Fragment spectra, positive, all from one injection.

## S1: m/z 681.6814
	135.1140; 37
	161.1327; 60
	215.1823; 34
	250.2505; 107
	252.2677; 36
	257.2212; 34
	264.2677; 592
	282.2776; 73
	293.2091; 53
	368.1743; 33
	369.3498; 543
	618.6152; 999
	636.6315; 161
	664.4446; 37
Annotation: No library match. Tentative formulas, best first: C43H89N2O3+ 0.27. Small ions: 161.1327 C12H17+. Eluted at 526 s.

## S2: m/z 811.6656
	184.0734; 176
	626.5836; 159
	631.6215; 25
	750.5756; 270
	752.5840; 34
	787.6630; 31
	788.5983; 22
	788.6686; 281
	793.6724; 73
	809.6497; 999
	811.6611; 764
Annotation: Best ion formula, uncertain: C47H92N2O6P+. A better scan would help confirm this. Eluted at 476 s.

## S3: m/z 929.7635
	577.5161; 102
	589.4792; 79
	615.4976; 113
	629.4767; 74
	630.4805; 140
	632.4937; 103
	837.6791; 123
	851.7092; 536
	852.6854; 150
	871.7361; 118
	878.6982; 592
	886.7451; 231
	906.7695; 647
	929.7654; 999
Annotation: Best ion formula, uncertain: C57H102NO8+. The selected precursor is its M+1 isotope peak. Eluted at 532 s.

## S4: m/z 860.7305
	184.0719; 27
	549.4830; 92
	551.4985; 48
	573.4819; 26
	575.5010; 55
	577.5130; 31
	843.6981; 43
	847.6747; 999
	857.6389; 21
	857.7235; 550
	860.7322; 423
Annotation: Best ion formula, uncertain: C53H98NO7+. Another ion of the same compound would help confirm this. Some main peaks are unassigned, so the spectrum may be mixed. Eluted at 587 s.

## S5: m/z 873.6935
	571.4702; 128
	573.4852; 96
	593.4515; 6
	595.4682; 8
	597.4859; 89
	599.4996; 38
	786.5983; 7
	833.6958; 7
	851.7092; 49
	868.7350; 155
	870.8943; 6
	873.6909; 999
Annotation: The ion is C55H94NaO6+. Likely class: Glycerolipids. Eluted at 589 s.

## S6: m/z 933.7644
	59.0619; 85
	184.0715; 20
	821.6570; 949 [C52H87NO6+•]
	831.5701; 27
	831.7112; 523
	933.7630; 999 [precursor]
Annotation: Best ion formula, uncertain: C59H101N2O6+. Another ion of the same compound would help confirm this. Eluted at 585 s.

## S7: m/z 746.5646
	184.0735; 999 [C5H15NO4P+]
	605.5492; 521 [C39H73O4+]
	744.2086; 26
Annotation: Best ion formula, uncertain: C41H81NO8P+. Likely class: Glycerophospholipids. Eluted at 451 s.

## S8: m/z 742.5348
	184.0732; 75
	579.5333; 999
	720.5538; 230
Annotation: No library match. Tentative formulas, best first: C39H78NNaO8P+ 0.09. Eluted at 446 s.

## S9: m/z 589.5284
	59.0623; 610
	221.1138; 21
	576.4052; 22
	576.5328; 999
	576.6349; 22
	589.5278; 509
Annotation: The ion is C37H69N2O3+. Another ion of the same compound would help confirm this. Some main peaks are unassigned, so the spectrum may be mixed. Eluted at 493 s.

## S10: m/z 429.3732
	135.0791; 52 [C9H11O+]
	149.0955; 56 [C10H13O+]
	163.1113; 96 [C11H15O+]
	165.0903; 364 [C10H13O2+]
	175.1110; 38 [C12H15O+]
	177.0895; 42 [C11H13O2+]
	177.0955; 37
	191.1054; 53 [C12H15O2+]
	205.1193; 59
	219.1380; 73 [C14H19O2+]
	279.1091; 37
	339.2201; 56
	339.2889; 340
	429.3704; 999 [precursor]
Annotation: Best ion formula, uncertain: C29H49O2+. Eluted at 485 s.
Chance of each structure for C29H48O2 [M+H]+: Cc1c(C)c2c(c(C)c1O)C=CC(C)(CCCC(C)CCCC(C)CCCC(C)C)O2 (0.21); C=C(C)C(CCC(C)CCCC(C)C)CCC1(C)CCc2c(C)c(O)c(C)c(C)c2O1 (0.09); not listed (0.70)

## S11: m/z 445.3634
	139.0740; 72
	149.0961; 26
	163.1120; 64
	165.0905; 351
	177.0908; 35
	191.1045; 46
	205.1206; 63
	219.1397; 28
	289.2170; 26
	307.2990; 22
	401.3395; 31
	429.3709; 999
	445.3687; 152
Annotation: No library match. Tentative formulas, best first: C24H49N2O5+ 0.45; C29H49O3+ 0.23. Eluted at 421 s.

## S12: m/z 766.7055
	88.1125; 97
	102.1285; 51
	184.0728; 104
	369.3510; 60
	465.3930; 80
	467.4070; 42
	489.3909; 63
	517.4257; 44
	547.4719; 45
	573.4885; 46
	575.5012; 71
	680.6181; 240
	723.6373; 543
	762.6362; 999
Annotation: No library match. No formula scored well. Small ions: 102.1285 C6H16N+, 88.1125 C5H14N+. Eluted at 563 s.

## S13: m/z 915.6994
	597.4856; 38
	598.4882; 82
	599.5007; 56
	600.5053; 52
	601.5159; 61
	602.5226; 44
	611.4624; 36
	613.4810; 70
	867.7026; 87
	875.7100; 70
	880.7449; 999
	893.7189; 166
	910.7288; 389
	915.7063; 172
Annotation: The ion is C57H96NaO7+. Another ion of the same compound would help confirm this. Some main peaks are unassigned, so the spectrum may be mixed. Eluted at 545 s.

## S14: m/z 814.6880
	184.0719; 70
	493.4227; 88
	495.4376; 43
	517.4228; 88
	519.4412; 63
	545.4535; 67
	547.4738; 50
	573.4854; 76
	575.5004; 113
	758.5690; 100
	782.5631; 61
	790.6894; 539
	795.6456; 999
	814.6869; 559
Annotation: Best ion formula, uncertain: C51H92NO6+. Eluted at 582 s.

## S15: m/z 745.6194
	59.0627; 226
	264.2687; 356 [C18H34N+]
	282.2804; 42 [C18H36NO+]
	369.3496; 260
	578.6580; 999 [C40H84N+]
	580.5334; 117
	608.6269; 134
	614.6293; 90
	632.6273; 681
	650.6436; 191 [C42H84NO3+ loss of H2NO3P]
	656.6500; 329
	669.5579; 244 [C40H78O5P+ loss of C2H8N2O]
	695.5363; 37
	745.6227; 533 [precursor]
Annotation: Tentatively the lipid CerP 42:2;O2 (C42H82NO6P, [M+NH4]+). Eluted at 539 s.

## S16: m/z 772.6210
	149.0223; 40 [C8H5O3+]
	184.0729; 290 [C5H15NO4P+]
	191.0695; 21
	209.0804; 19
	337.2734; 72 [C21H37O3+]
	339.2888; 96 [C21H39O3+]
	391.2873; 55
	536.6108; 842 [C37H78N+]
	601.5157; 245
	619.5263; 33
	636.5569; 67
	772.6206; 999 [precursor]
Annotation: Likely the lipid PC O-36:2 (C44H86NO7P, [M+H]+). Eluted at 475 s.

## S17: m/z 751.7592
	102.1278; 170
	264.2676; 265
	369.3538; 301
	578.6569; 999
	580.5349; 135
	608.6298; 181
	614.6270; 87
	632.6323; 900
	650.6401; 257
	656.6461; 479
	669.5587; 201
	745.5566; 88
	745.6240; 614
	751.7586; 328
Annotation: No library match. No formula scored well. Small ions: 102.1278 C6H16N+. Eluted at 540 s.

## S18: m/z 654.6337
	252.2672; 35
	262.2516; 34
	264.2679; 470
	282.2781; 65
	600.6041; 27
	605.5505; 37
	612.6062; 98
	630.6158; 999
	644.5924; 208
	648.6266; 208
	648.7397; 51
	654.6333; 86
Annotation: Best ion formula, uncertain: C41H84NO4+. Some main peaks are unassigned, so the spectrum may be mixed. Eluted at 512 s.

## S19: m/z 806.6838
	184.0719; 145 [C9H12O4+•]
	465.3911; 34
	573.4832; 32
	575.5007; 155 [C37H67O4+]
	577.5167; 41 [C37H69O4+]
	680.6150; 155 [C42H82NO5+]
	681.6172; 57
	702.5958; 52
	723.6356; 310
	762.6004; 341
	762.6544; 307 [C47H88NO6+ loss of C2H4O]
	766.6684; 999
	766.7822; 88
	806.6897; 264 [precursor]
Annotation: Best ion formula, uncertain: C49H92NO7+. Another ion of the same compound would help confirm this. Eluted at 564 s.

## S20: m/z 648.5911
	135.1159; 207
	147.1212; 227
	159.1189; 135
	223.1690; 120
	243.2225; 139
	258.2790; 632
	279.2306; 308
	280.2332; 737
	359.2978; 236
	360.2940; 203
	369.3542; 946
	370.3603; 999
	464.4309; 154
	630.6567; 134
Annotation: Best ion formula, uncertain: C41H78NO4+. Eluted at 562 s.

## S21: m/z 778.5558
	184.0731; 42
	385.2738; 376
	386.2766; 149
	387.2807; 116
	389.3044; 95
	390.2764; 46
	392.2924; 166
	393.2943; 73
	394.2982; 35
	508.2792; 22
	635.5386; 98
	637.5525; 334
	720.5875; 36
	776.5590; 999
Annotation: Best ion formula, uncertain: C45H79NO7P+. The selected precursor is its M+2 isotope peak. Eluted at 435 s.

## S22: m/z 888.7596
	184.0724; 91
	573.4844; 138 [C37H65O4+]
	575.5026; 139 [C37H67O4+]
	578.6578; 103 [C40H84N+]
	587.4662; 91 [C37H63O5+]
	597.4848; 93
	613.4814; 86
	632.6337; 87 [C42H82NO2+]
	745.6232; 109 [C46H83NO6+•]
	829.7117; 999 [C52H95NO6+•]
	853.7254; 990 [C55H97O6+ loss of H2O + NH3]
	867.7037; 312
	884.7187; 416
	888.7607; 538 [precursor]
Annotation: Best ion formula, uncertain: C55H102NO7+. A better scan would help confirm this. Eluted at 540 s.

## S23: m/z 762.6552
	184.0726; 117 [C9H12O4+•]
	369.3499; 162 [C27H45+]
	465.3919; 64 [C29H53O4+]
	467.4059; 32
	489.3920; 54 [C31H53O4+]
	491.4072; 37
	547.4683; 30
	573.4856; 41 [C37H65O4+]
	575.5009; 56 [C37H67O4+]
	640.6279; 77 [C40H82NO4+]
	671.5729; 65
	680.6194; 195 [C42H82NO5+ loss of C5H6O]
	706.6090; 41
	723.6369; 999
Annotation: Best ion formula, uncertain: C47H88NO6+. Eluted at 563 s.

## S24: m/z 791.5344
	124.9999; 26
	184.0736; 999 [C5H15NO4P+]
	185.0758; 45
	606.5535; 23
	650.5230; 43 [C39H73NO4P+]
	758.5684; 96
	782.5694; 45
	784.5842; 727
Annotation: Likely formula C44H72NO8P ([M+NH4]+, ion C44H76N2O8P+). Eluted at 394 s.

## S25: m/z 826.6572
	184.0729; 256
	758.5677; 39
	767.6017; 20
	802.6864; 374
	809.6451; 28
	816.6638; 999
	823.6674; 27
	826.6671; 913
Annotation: Best ion formula, uncertain: C48H91NO7P+. The selected precursor is its M+2 isotope peak. Eluted at 499 s.

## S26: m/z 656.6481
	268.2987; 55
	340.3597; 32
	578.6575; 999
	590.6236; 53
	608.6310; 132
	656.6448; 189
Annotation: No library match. Tentative formulas, best first: C41H87NO2P+ 0.11. Eluted at 539 s.

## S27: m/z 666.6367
	250.2520; 37
	252.2689; 57 [C17H34N+]
	264.2686; 601 [C18H34N+]
	282.2787; 84 [C18H36NO+]
	588.6082; 23
	600.6078; 100 [C41H78NO+ loss of CH6O3]
	618.6176; 999 [C41H80NO2+ loss of CH4O2]
	630.6201; 31
	636.6265; 158 [C41H82NO3+ loss of CH2O]
	648.6295; 110 [C42H82NO3+ loss of H2O]
	666.6362; 43 [precursor]
Annotation: Likely formula C42H83NO4 ([M+H]+, ion C42H84NO4+). Eluted at 523 s.

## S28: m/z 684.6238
	147.1158; 44 [C11H15+]
	149.0210; 40
	165.0881; 42
	175.1479; 36
	271.2285; 61
	369.3504; 999 [C27H45+]
	371.3616; 53
	383.3346; 41
	429.3684; 142
	536.4381; 135
	536.6143; 98 [C37H78N+]
	639.5646; 38
	656.5953; 145 [C43H78NO3+ loss of C2H4]
	684.6333; 209 [precursor]
Annotation: Tentatively the lipid CE 18:1;O (C45H78O3, [M+NH4]+). Eluted at 573 s.

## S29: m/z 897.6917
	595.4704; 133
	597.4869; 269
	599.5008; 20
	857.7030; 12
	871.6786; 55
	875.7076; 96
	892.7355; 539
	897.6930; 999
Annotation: The ion is C57H94NaO6+. Eluted at 582 s.

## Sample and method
Organism or sample type: Homo sapiens
Study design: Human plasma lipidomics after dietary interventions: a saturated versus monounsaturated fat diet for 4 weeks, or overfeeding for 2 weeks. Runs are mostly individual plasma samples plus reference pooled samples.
Run details: material: plasma
Study: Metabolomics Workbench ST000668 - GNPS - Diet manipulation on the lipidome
